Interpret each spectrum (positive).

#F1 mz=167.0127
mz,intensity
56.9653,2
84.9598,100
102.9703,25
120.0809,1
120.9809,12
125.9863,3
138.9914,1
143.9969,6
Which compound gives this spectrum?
Reads as inorganic or metal-containing ion. Retention time: 199 s.

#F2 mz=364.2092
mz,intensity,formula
70.0654,3,C4H8N+
84.0809,8,C5H10N+
86.0966,9,C5H12N+
119.0853,3,C9H11+
233.1150,6,C12H18NaO3+
234.0954,10,
251.1249,13,C12H20NaO4+
311.0905,7,
346.1992,20,C18H29NNaO4+ (loss of H2O)
364.2103,100,precursor
What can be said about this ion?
Best ion formula, uncertain: C18H31NNaO5+. Retention time: 199 s.

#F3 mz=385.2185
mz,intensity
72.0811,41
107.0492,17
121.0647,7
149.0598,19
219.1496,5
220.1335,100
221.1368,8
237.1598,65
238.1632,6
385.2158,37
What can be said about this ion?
Low-mass fragments fit 72.0811 C4H10N+. No confident formula. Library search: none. Retention time: 200 s.

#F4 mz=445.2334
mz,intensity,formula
72.0811,65,C4H10N+
86.0966,10,C5H12N+
137.0599,48,C8H9O2+
179.0705,16,C10H11O3+
249.1601,5,C14H21N2O2+
250.1438,100,C14H20NO3+
251.1476,9,
267.1702,78,C14H23N2O3+
268.1733,5,
445.2343,25,precursor
Annotation?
Tentatively JBIR-94, COc1cc(CCC(=O)NCCCCNC(=O)CCc2ccc(O)c(OC)c2)ccc1O (C24H32N2O6, [M+H]+). Retention time: 201 s.
Structure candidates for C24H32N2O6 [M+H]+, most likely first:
JBIR-94, COc1cc(CCC(=O)NCCCCNC(=O)CCc2ccc(O)c(OC)c2)ccc1O (0.70)
other (0.30)

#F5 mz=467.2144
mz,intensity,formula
70.0654,7,C4H8N+
72.0810,5,C4H10N+
84.0807,4,C5H10N+
86.0966,18,C5H12N+
110.0714,10,
120.0809,7,C8H10N+
156.0769,8,
203.1177,4,C12H15N2O+
406.1306,3,
467.2154,100,precursor
Identity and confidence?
Tentatively JBIR-94, COc1cc(CCC(=O)NCCCCNC(=O)CCc2ccc(O)c(OC)c2)ccc1O (C24H32N2O6, [M+Na]+). Likely class: Phenols. Another ion of the same compound would help confirm this. Retention time: 201 s.

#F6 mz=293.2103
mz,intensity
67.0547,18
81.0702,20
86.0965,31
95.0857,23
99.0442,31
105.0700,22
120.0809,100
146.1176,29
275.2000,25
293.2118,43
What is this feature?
Mass differences fit H2O to 275.2000. Low-mass fragments fit 105.0700 C8H9+, 95.0857 C7H11+, 86.0965 C5H12N+, 81.0702 C6H9+, 67.0547 C5H7+. Often a marker: 86.0965 (leucine or isoleucine immonium); isomers are possible. No confident formula. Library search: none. Retention time: 202 s.

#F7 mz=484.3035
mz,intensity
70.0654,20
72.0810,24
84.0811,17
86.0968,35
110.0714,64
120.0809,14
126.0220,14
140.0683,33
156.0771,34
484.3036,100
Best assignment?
Low-mass fragments fit 120.0809 C8H10N+, 86.0968 C5H12N+, 84.0811 C5H10N+, 72.0810 C4H10N+, 70.0654 C4H8N+. Often a marker: 120.0809 (phenylalanine immonium), 86.0968 (leucine or isoleucine immonium), 84.0811 (lysine or pipecolate immonium); isomers are possible. No confident formula. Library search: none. Retention time: 202 s.

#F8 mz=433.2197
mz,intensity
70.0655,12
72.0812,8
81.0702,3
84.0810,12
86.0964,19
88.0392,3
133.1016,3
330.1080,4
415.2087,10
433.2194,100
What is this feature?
Mass differences fit H2O to 415.2087. Low-mass fragments fit 133.1016 C10H13+, 88.0392 C3H6NO2+, 86.0964 C5H12N+, 84.0810 C5H10N+, 81.0702 C6H9+, 72.0812 C4H10N+, 70.0655 C4H8N+. Often a marker: 86.0964 (leucine or isoleucine immonium), 84.0810 (lysine or pipecolate immonium), 70.0655 (proline immonium); isomers are possible. No confident formula. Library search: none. Retention time: 202 s.

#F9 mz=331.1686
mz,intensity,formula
71.0494,17,C4H7O+
81.0700,34,C6H9+
84.0809,16,C5H10N+
86.0965,30,C5H12N+
93.0701,15,C7H9+
105.0699,14,C8H9+
149.0601,40,C9H9O2+
159.0592,38,C6H11N2OS+
261.1269,13,C11H21N2O3S+ (loss of C4H6O)
331.1679,100,precursor
Annotation?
Best ion formula, uncertain: C15H27N2O4S+. Retention time: 203 s.

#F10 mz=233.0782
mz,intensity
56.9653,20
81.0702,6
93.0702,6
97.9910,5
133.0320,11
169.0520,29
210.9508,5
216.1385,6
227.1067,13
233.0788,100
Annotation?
Low-mass fragments fit 93.0702 C7H9+, 81.0702 C6H9+. No confident formula. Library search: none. Retention time: 203 s.

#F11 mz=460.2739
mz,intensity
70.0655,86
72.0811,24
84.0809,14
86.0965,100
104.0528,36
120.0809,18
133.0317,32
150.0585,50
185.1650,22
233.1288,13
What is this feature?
Low-mass fragments fit 120.0809 C8H10N+, 86.0965 C5H12N+, 84.0809 C5H10N+, 72.0811 C4H10N+, 70.0655 C4H8N+. Often a marker: 120.0809 (phenylalanine immonium), 86.0965 (leucine or isoleucine immonium), 70.0655 (proline immonium); isomers are possible. No confident formula. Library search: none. Retention time: 204 s.

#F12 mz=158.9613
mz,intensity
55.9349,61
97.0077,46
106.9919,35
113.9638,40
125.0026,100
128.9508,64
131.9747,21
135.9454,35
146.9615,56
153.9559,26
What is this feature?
Reads as inorganic or metal-containing ion. Retention time: 205 s.

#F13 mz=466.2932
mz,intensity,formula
69.0703,5,C5H9+
70.0655,24,C4H8N+
72.0810,18,C4H10N+
84.0810,17,C5H10N+
86.0966,64,C5H12N+
110.0714,85,C5H8N3+
112.0867,5,C5H10N3+
120.0808,7,C8H10N+
156.0769,100,C6H10N3O2+
466.2929,87,precursor
Which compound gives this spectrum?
Best ion formula, uncertain: C24H40N3O6+. Retention time: 205 s.

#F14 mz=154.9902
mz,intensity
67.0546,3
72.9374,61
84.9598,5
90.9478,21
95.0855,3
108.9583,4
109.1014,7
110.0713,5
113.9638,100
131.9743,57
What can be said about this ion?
Reads as inorganic or metal-containing ion. Retention time: 205 s.

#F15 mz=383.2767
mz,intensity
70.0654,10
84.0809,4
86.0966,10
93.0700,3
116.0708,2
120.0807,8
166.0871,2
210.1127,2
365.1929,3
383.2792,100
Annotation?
Low-mass fragments fit 120.0807 C8H10N+, 116.0708 C5H10NO2+, 93.0700 C7H9+, 86.0966 C5H12N+, 84.0809 C5H10N+, 70.0654 C4H8N+. Often a marker: 120.0807 (phenylalanine immonium), 86.0966 (leucine or isoleucine immonium), 84.0809 (lysine or pipecolate immonium); isomers are possible. No confident formula. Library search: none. Retention time: 206 s.

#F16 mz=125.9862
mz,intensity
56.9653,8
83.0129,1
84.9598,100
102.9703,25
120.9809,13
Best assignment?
Reads as calcium adduct ion (CaC3H4NO2+). Retention time: 206 s.

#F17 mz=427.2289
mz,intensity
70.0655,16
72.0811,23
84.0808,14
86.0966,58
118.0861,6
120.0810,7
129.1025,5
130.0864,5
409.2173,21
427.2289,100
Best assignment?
Mass differences fit H2O to 409.2173. Candidate ion formulas, none certain: C17H35N2O10+ 0.50. If right, neutral C17H34N2O10, [M+H]+. Assuming C17H35N2O10+: fragment formulas: 409.2173 C17H33N2O9+, 130.0864 C6H12NO2+, 129.1025 C6H13N2O+, 120.0810 C8H10N+, 118.0861 C5H12NO2+, 86.0966 C5H12N+, 84.0808 C5H10N+, 72.0811 C4H10N+, 70.0655 C4H8N+. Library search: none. Retention time: 206 s.

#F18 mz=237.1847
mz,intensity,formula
72.0813,20,
81.0701,31,C6H9+
95.0856,100,C7H11+
109.1012,44,C8H13+
121.1013,37,C9H13+
123.1164,23,C9H15+
149.0598,17,
177.1643,11,C13H21+ (loss of C2H4O2)
220.1335,37,
237.1854,32,precursor
Which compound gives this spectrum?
Likely formula C15H24O2 ([M+H]+, ion C15H25O2+). Retention time: 207 s.

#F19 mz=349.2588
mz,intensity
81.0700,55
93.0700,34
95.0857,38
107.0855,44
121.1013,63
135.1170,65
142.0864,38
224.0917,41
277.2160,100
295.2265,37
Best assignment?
Mass differences fit 3 H2O to 295.2265. Low-mass fragments fit 135.1170 C10H15+, 121.1013 C9H13+, 107.0855 C8H11+, 95.0857 C7H11+, 93.0700 C7H9+, 81.0700 C6H9+. No confident formula. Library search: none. Retention time: 208 s.

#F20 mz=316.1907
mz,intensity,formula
81.0700,7,C6H9+
84.0809,12,C5H10N+
86.0965,6,C5H12N+
95.0854,6,C7H11+
148.0754,11,C9H10NO+
149.0594,15,C9H9O2+
166.0862,7,C9H12NO2+
194.0816,7,C10H12NO3+
257.1287,19,
316.1908,100,precursor
Identity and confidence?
Likely formula C19H25NO3 ([M+H]+, ion C19H26NO3+). Retention time: 208 s.

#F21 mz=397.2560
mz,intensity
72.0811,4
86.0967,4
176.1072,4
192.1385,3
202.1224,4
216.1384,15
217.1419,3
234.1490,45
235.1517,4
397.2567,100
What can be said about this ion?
Low-mass fragments fit 86.0967 C5H12N+, 72.0811 C4H10N+. No confident formula. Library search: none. Retention time: 208 s.

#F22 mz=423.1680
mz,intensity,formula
70.0656,13,C4H8N+
72.0811,14,C4H10N+
74.0716,12,
81.0701,3,C6H9+
84.0810,6,C5H10N+
86.0964,21,C5H12N+
110.0714,4,
133.0863,3,
293.2287,3,
423.1657,100,precursor
What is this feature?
Best ion formula, uncertain: C22H28KN2O4+. Another ion of the same compound would help confirm this. Retention time: 208 s.

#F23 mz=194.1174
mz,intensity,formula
58.0656,18,C3H8N+
81.0699,1,
89.0597,3,
107.0491,3,C7H7O+ (loss of C4H9NO)
133.1011,1,
135.0441,55,C8H7O2+ (loss of C3H9N)
136.0475,2,
148.0761,1,
149.0599,1,
194.1176,100,precursor
What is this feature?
Tentatively (4-carboxyphenyl)methyl-trimethylazanium, C[N+](C)(C)Cc1ccc(C(=O)O)cc1 (C11H16NO2, [M]+). Retention time: 209 s.
Structure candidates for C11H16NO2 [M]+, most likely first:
(4-carboxyphenyl)methyl-trimethylazanium, C[N+](C)(C)Cc1ccc(C(=O)O)cc1 (0.58)
(3-carboxyphenyl)methyl-trimethylazanium, C[N+](C)(C)Cc1cccc(C(=O)O)c1 (0.06)
other (0.36)

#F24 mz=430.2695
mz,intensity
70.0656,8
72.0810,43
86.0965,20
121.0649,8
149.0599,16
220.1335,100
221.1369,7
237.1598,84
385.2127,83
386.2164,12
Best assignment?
Mass differences fit C2H7N to 385.2127. Low-mass fragments fit 86.0965 C5H12N+, 72.0810 C4H10N+, 70.0656 C4H8N+. Often a marker: 86.0965 (leucine or isoleucine immonium); isomers are possible. Candidate ion formulas, none certain: C24H36N3O4+ 0.19. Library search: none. Retention time: 209 s.

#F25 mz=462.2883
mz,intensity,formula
56.0500,10,C3H6N+
86.0966,8,C5H12N+
97.1011,4,C7H13+
102.0551,5,C4H8NO2+
104.0529,40,C4H10NS+
125.0958,5,C8H13O+
133.0318,43,C5H9O2S+
150.0585,100,C5H12NO2S+
151.0625,4,
189.1125,5,C9H17O4+
What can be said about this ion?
Best ion formula, uncertain: C23H44NO6S+. Retention time: 209 s.

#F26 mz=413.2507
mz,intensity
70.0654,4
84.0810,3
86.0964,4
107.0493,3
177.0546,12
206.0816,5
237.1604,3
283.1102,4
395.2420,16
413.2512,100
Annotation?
Mass differences fit H2O to 395.2420. Low-mass fragments fit 86.0964 C5H12N+, 84.0810 C5H10N+, 70.0654 C4H8N+. Often a marker: 86.0964 (leucine or isoleucine immonium), 84.0810 (lysine or pipecolate immonium), 70.0654 (proline immonium); isomers are possible. No confident formula. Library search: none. Retention time: 209 s.

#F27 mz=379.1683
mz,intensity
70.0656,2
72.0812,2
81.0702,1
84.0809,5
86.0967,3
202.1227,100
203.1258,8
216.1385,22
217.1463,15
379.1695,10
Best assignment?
Candidate ion formulas, none certain: C19H27N2O4S+ 0.28. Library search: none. Retention time: 210 s.

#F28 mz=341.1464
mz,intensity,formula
81.0701,14,C6H9+
84.0808,7,C5H10N+
85.0651,7,C5H9O+
86.0966,18,C5H12N+
93.0702,6,C7H9+
95.0854,12,C7H11+
107.0854,6,C8H11+
111.0804,18,C7H11O+
217.0714,54,C10H12NNaO3+•
341.1480,100,precursor
Best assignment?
Best ion formula, uncertain: C17H22N2NaO4+. Another ion of the same compound would help confirm this. Retention time: 210 s.

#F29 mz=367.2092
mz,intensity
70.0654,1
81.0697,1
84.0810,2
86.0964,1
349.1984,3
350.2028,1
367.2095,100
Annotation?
Mass differences fit H2O to 349.1984. Low-mass fragments fit 86.0964 C5H12N+, 84.0810 C5H10N+, 81.0697 C6H9+, 70.0654 C4H8N+. Often a marker: 86.0964 (leucine or isoleucine immonium), 84.0810 (lysine or pipecolate immonium), 70.0654 (proline immonium); isomers are possible. No confident formula. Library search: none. Retention time: 210 s.

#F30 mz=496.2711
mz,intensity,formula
70.0655,25,C4H8N+
81.0702,9,C6H9+
84.0810,9,C5H10N+
86.0967,39,C5H12N+
120.0806,10,C8H10N+
126.0221,100,C2H8NO3S+
208.0644,11,C7H14NO4S+
317.2276,8,C24H29+
335.2367,10,C24H31O+
353.2487,18,C24H33O2+
Best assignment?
Likely formula C26H41NO6S ([M+H]+, ion C26H42NO6S+). Likely class: Steroids and steroid derivatives. Retention time: 210 s.
